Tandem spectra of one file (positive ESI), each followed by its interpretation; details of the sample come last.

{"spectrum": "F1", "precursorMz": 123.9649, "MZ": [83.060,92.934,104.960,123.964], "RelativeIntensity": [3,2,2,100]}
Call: Likely inorganic or metal-containing ion. A better scan would help confirm this. Estimated probability 0.69. RT = 10.4 min

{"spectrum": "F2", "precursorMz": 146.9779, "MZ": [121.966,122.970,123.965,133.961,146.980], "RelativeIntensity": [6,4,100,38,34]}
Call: Likely inorganic or metal-containing ion. Estimated probability 0.80. RT = 10.3 min

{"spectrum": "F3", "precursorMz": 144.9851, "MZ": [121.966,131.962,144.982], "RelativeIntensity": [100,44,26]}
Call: Likely inorganic or metal-containing ion. A better scan would help confirm this. Estimated probability 0.62. RT = 10.5 min

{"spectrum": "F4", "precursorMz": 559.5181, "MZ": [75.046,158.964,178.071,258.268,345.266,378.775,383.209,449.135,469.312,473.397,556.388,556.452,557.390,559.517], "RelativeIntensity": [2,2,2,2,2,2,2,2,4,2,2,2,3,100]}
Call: Best ion formula, uncertain: C34H68N2NaO2+. This ion alone may not settle the call. RT = 10.4 min

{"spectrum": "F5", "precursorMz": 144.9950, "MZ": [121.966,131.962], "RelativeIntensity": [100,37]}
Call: Likely inorganic or metal-containing ion. Estimated probability 0.80. RT = 10.3 min

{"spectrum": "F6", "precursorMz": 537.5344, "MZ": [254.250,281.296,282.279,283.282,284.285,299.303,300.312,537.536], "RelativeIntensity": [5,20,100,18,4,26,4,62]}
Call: Tentatively N-[2-(hexadecanoylamino)ethyl]hexadecanamide, CCCCCCCCCCCCCCCC(=O)NCCNC(=O)CCCCCCCCCCCCCCC or a related isomer (C34H68N2O2, [M+H]+). Class: Fatty Acyls. A better scan would help confirm this. Estimated probability 0.63. RT = 10.5 min.
Fragment ions: 281.296 = C18H37N2+; 282.279 = C18H36NO+; 299.303 = C18H39N2O+; 537.536 = precursor
Candidates for C34H68N2O2 [M+H]+, with the chance of each: N-[2-(hexadecanoylamino)ethyl]hexadecanamide, CCCCCCCCCCCCCCCC(=O)NCCNC(=O)CCCCCCCCCCCCCCC (63%); something else (37%)

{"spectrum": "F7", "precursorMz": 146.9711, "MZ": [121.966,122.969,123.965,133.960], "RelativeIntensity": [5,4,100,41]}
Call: Likely inorganic or metal-containing ion. Estimated probability 0.80. RT = 10.4 min

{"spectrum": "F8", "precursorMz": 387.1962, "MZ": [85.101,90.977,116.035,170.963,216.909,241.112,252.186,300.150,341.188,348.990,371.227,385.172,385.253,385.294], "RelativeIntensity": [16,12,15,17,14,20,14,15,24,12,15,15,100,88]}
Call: Small ions: 116.035 C4H6NO3+, 85.101 C6H13+. RT = 10.1 min

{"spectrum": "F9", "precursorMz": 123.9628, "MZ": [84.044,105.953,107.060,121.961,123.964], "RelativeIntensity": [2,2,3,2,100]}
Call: Likely inorganic or metal-containing ion. A better scan would help confirm this. Estimated probability 0.70. RT = 10.5 min

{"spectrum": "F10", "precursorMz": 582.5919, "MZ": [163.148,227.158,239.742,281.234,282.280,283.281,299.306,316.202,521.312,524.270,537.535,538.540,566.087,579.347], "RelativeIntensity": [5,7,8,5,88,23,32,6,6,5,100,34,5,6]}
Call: Tentatively N-[2-(hexadecanoylamino)ethyl]octadecanamide, CCCCCCCCCCCCCCCCCC(=O)NCCNC(=O)CCCCCCCCCCCCCCC or a related isomer (C36H72N2O2, [M+NH4]+). Estimated probability 0.70. RT = 10.5 min.
Fragment ions: 163.148 = C12H19+; 282.280 = C18H36NO+; 299.306 = C18H39N2O+; 537.535 = C34H69N2O2+ (loss of C2H7N)
Candidates for C36H72N2O2 [M+NH4]+, with the chance of each: N-[2-(hexadecanoylamino)ethyl]octadecanamide, CCCCCCCCCCCCCCCCCC(=O)NCCNC(=O)CCCCCCCCCCCCCCC (70%); something else (30%)

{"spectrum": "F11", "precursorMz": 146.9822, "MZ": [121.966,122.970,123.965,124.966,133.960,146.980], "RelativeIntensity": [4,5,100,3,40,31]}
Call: Likely inorganic or metal-containing ion. Estimated probability 0.80. RT = 10.5 min

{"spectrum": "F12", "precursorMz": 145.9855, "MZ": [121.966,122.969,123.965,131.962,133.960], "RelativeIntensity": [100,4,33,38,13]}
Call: Likely inorganic or metal-containing ion. Estimated probability 0.80. RT = 10.3 min

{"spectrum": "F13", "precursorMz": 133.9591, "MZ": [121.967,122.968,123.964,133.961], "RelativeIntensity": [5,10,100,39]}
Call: Likely inorganic or metal-containing ion. Estimated probability 0.80. RT = 10.3 min

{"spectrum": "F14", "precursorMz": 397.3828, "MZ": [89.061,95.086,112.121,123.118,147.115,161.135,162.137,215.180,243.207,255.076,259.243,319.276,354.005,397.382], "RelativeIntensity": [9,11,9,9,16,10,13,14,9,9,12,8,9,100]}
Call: Best ion formula, uncertain: C29H49+. A better scan would help confirm this. RT = 10.2 min

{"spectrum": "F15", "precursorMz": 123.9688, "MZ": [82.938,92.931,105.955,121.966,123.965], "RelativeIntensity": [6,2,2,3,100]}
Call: Likely inorganic or metal-containing ion. Estimated probability 0.65. RT = 10.3 min

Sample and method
Source: Homo sapiens
Instrument: maXis impact HD
Sample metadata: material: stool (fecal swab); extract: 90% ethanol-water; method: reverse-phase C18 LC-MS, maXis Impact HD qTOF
Dataset: American Gut Phase 1 - Metabolomics
Tags: human, stool, fecal, metabolome
